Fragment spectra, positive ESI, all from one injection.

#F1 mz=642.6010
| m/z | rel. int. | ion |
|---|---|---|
| 341.305 | 224 | C21H41O3+ |
| 607.563 | 999 | C39H75O4+ (H2O + NH3 lost) |
| 625.574 | 22 |  |
| 642.603 | 176 | C39H80NO5+ (precursor) |
What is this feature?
Ion formula probably C39H80NO5+. RT 8.9 min.

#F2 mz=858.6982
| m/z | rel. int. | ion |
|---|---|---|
| 184.073 | 75 | C5H15NO4P+ |
| 660.661 | 9 | C44H86NO2+ |
| 673.615 | 11 |  |
| 678.676 | 117 | C44H88NO3+ |
| 696.688 | 213 | C44H90NO4+ |
| 717.670 | 7 |  |
| 763.504 | 37 |  |
| 775.544 | 25 |  |
| 793.558 | 41 |  |
| 823.607 | 15 |  |
| 840.727 | 5 |  |
| 858.695 | 999 | C49H97NO8P+ (precursor) |
What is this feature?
Probably PC 41:1, C49H96NO8P, as [M+H]+. (p = 0.88). RT 8.8 min.

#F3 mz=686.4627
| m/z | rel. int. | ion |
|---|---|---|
| 113.131 | 20 |  |
| 149.023 | 259 | C8H5O3+ |
| 167.034 | 67 | C8H7O4+ |
| 205.085 | 73 | C12H13O3+ |
| 261.149 | 30 |  |
| 279.159 | 330 | C16H23O4+ |
| 296.181 | 10 |  |
| 296.251 | 14 |  |
| 391.284 | 999 | C24H39O4+ |
| 408.314 | 48 |  |
| 431.085 | 15 |  |
| 523.466 | 11 |  |
Identity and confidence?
Ion formula probably C40H64NO8+. This ion alone may not settle the call. (p = 0.71). RT 11.5 min.

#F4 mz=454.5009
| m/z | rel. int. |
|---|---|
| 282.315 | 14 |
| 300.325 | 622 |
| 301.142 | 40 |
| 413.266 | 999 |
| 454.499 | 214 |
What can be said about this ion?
Composition C30H64NO+; not identified further. Some main peaks are unassigned, so the spectrum may be mixed. RT 10.0 min.

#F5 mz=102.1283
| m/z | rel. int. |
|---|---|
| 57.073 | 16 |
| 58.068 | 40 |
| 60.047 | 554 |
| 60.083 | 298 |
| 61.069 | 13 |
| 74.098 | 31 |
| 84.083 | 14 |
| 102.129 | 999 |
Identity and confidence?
Ion formula probably C6H16N+. RT 8.3 min.

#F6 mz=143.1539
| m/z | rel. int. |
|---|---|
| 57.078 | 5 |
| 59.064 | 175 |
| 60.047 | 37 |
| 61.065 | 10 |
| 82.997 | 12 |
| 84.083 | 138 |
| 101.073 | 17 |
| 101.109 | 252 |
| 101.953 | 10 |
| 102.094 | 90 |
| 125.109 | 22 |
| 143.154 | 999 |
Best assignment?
Ion formula probably C8H19N2+. This ion alone may not settle the call. RT 8.3 min.

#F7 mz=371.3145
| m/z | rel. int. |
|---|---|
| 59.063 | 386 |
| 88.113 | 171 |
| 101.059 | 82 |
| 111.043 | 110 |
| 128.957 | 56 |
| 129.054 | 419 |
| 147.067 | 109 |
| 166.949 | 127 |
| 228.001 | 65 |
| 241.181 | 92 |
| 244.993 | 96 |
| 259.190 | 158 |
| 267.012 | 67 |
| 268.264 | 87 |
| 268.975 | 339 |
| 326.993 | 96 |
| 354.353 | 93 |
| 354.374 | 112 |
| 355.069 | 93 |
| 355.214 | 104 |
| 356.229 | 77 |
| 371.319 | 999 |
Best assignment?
Ion formula probably C22H43O4+. RT 11.4 min.

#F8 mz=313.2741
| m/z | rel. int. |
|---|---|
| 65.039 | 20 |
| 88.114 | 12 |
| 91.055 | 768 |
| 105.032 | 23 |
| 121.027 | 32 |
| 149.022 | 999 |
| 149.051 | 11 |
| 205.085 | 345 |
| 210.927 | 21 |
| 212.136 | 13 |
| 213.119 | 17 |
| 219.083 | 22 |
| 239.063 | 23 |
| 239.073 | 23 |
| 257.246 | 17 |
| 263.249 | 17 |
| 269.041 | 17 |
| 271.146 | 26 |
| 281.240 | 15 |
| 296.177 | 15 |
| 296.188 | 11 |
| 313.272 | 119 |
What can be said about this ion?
Composition C19H37O3+; not identified further. A better scan would help confirm this. RT 8.1 min.

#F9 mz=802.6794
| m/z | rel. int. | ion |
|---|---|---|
| 184.073 | 10 |  |
| 266.285 | 13 |  |
| 284.294 | 29 |  |
| 356.353 | 19 |  |
| 604.602 | 35 |  |
| 622.612 | 630 | C40H80NO3+ |
| 640.625 | 999 | C40H82NO4+ |
| 661.597 | 11 |  |
| 687.632 | 17 |  |
| 784.659 | 13 |  |
| 802.677 | 764 | C46H92NO9+ (precursor) |
Best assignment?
Probably HexCer 40:0;O3, C46H91NO9, as [M+H]+. (p = 0.80). RT 7.9 min.

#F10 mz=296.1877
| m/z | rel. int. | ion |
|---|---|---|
| 121.028 | 32 |  |
| 149.023 | 999 | C8H5O3+ |
| 205.085 | 185 |  |
| 279.159 | 205 | C16H23O4+ (NH3 lost) |
Which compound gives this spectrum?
[M+NH4]+ of C16H22O4; a weak lead is Dibutyl phthalate, CCCCOC(=O)c1ccccc1C(=O)OCCCC or something close to it. A better scan would help confirm this. (p = 0.63). RT 12.4 min.
Possible structures for C16H22O4 [M+NH4]+ (probability): Dibutyl phthalate, CCCCOC(=O)c1ccccc1C(=O)OCCCC: 0.63; none of these: 0.37

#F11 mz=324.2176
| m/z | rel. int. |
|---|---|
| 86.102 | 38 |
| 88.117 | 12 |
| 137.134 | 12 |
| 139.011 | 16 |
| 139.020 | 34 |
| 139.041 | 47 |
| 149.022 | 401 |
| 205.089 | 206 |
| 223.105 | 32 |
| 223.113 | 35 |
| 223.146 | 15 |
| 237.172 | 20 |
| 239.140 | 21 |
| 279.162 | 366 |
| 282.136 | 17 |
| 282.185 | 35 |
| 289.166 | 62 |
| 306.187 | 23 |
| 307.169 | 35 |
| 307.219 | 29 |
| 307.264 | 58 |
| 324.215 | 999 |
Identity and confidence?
Composition C18H30NO4+; not identified further. A better scan would help confirm this. RT 8.1 min.

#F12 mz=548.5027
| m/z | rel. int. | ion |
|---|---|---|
| 107.050 | 131 |  |
| 121.065 | 10 |  |
| 149.059 | 339 | C9H9O2+ |
| 163.112 | 53 | C11H15O+ |
| 167.070 | 171 | C9H11O3+ |
| 205.122 | 35 |  |
| 219.176 | 28 |  |
| 253.287 | 12 |  |
| 317.099 | 11 |  |
| 419.353 | 813 | C27H47O3+ |
| 475.415 | 999 | C31H55O3+ (C4H11N lost) |
| 531.265 | 11 |  |
| 531.477 | 168 | C35H63O3+ (NH3 lost) |
| 548.502 | 895 | C35H66NO3+ (precursor) |
What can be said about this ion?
[M+NH4]+ of C35H62O3; probably Irganox 1076, CCCCCCCCCCCCCCCCCCOC(=O)CCc1cc(C(C)(C)C)c(O)c(C(C)(C)C)c1 or a near isomer. Likely class: Fatty Acyls. (p = 0.77). RT 8.2 min.
Possible structures for C35H62O3 [M+NH4]+ (probability): Irganox 1076, CCCCCCCCCCCCCCCCCCOC(=O)CCc1cc(C(C)(C)C)c(O)c(C(C)(C)C)c1: 0.77; octadecyl 3-(2,3-ditert-butyl-4-hydroxyphenyl)propanoate, CCCCCCCCCCCCCCCCCCOC(=O)CCc1ccc(O)c(C(C)(C)C)c1C(C)(C)C: 0.03; none of these: 0.20

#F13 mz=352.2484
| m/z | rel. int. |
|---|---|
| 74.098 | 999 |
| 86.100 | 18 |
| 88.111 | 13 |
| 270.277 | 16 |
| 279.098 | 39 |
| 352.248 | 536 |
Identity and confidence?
Composition C20H34NO4+; not identified further. A better scan would help confirm this. RT 8.4 min.

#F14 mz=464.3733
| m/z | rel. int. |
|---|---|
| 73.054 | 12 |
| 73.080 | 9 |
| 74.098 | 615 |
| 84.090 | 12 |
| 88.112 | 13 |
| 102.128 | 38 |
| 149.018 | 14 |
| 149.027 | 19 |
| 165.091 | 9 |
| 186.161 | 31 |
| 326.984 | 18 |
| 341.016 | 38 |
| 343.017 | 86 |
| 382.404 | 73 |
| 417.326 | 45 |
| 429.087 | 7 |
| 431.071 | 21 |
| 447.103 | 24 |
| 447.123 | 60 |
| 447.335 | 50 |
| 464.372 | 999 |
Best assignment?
Ion formula probably C28H50NO4+. A better scan would help confirm this. RT 8.4 min.

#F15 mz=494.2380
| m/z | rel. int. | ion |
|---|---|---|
| 88.112 | 17 |  |
| 102.128 | 416 | C6H16N+ |
| 103.086 | 12 |  |
| 103.132 | 200 |  |
| 104.070 | 11 |  |
| 104.135 | 24 |  |
| 149.021 | 15 |  |
| 167.994 | 37 | C7H6NS2+ |
| 226.994 | 13 |  |
| 259.203 | 14 |  |
| 263.053 | 12 |  |
| 277.219 | 47 | C15H33O2S+ |
| 293.195 | 80 |  |
| 295.222 | 29 |  |
| 309.238 | 18 |  |
| 321.014 | 15 |  |
| 325.221 | 59 | C19H33O2S+ |
| 405.994 | 13 |  |
| 408.985 | 27 |  |
| 449.989 | 13 |  |
| 476.230 | 591 | C26H38NO3S2+ (H2O lost) |
| 494.239 | 999 | C26H40NO4S2+ (precursor) |
Identity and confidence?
Ion formula probably C26H40NO4S2+. (p = 0.66). RT 12.2 min.

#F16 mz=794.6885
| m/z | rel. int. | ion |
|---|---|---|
| 132.138 | 188 | C7H18NO+ |
| 252.268 | 11 | C17H34N+ |
| 264.269 | 94 | C18H34N+ |
| 282.283 | 7 |  |
| 602.614 | 5 |  |
| 614.610 | 33 | C38H80NO4+ |
| 614.635 | 29 |  |
| 616.659 | 12 |  |
| 632.613 | 17 | C45H78N+ |
| 699.284 | 19 |  |
| 794.686 | 999 | C48H92NO7+ (precursor) |
What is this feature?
Tentatively the lipid HexCer 42:1;O2 (C48H93NO8, [M+H-H2O]+). (p = 0.66). RT 8.4 min.

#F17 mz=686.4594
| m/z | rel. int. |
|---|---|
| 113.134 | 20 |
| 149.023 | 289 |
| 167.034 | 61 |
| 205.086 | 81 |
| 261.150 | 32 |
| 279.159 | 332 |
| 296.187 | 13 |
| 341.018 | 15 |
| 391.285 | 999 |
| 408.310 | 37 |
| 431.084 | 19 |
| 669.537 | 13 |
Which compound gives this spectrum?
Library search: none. Ranked ion formulas (unconfirmed): C33H69NO11P+ (score 0.18, explains 89%); C38H65NNaO8+ (score 0.11, explains 89%). RT 12.3 min.

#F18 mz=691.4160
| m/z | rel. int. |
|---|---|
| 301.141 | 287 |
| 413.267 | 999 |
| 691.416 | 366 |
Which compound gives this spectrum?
Ion formula probably C40H60NaO8+. (p = 0.64). RT 8.3 min.

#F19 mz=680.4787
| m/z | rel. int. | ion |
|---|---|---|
| 439.202 | 34 |  |
| 495.266 | 144 | C30H40O4P+ |
| 551.329 | 164 | C34H48O4P+ |
| 607.391 | 236 | C38H56O4P+ (C4H11N lost) |
| 663.451 | 999 | C42H64O4P+ (NH3 lost) |
| 680.481 | 243 | C42H67NO4P+ (precursor) |
Which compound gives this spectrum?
[M+NH4]+ of C42H63O4P; probably Tris(2,4-di-tert-butylphenyl)phosphate, CC(C)(C)c1ccc(OP(=O)(Oc2ccc(C(C)(C)C)cc2C(C)(C)C)Oc2ccc(C(C)(C)C)cc2C(C)(C)C)c(C(C)(C)C)c1 or a near isomer. Likely class: Organic phosphoric acids and derivatives. (p = 0.78). RT 11.3 min.
Possible structures for C42H63O4P [M+NH4]+ (probability): Tris(2,4-di-tert-butylphenyl)phosphate, CC(C)(C)c1ccc(OP(=O)(Oc2ccc(C(C)(C)C)cc2C(C)(C)C)Oc2ccc(C(C)(C)C)cc2C(C)(C)C)c(C(C)(C)C)c1: 0.36; tris(3,5-ditert-butylphenyl) phosphate, CC(C)(C)c1cc(OP(=O)(Oc2cc(C(C)(C)C)cc(C(C)(C)C)c2)Oc2cc(C(C)(C)C)cc(C(C)(C)C)c2)cc(C(C)(C)C)c1: 0.04; none of these: 0.60

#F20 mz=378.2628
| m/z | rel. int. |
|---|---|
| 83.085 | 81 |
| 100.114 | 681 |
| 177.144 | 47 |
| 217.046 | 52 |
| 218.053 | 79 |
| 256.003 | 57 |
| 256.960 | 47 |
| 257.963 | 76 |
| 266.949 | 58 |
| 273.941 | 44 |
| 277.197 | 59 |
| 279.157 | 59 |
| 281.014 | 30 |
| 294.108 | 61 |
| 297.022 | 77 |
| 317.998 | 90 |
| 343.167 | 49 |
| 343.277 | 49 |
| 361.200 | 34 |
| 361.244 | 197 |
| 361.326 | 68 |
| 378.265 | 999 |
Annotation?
Ion formula probably C22H36NO4+. A better scan would help confirm this. RT 8.4 min.

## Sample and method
Source: Mus musculus
Strain: C57BL/6
Material: dorsal root ganglia
Treatment: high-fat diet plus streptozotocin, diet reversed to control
Time: 24 weeks of age
Project: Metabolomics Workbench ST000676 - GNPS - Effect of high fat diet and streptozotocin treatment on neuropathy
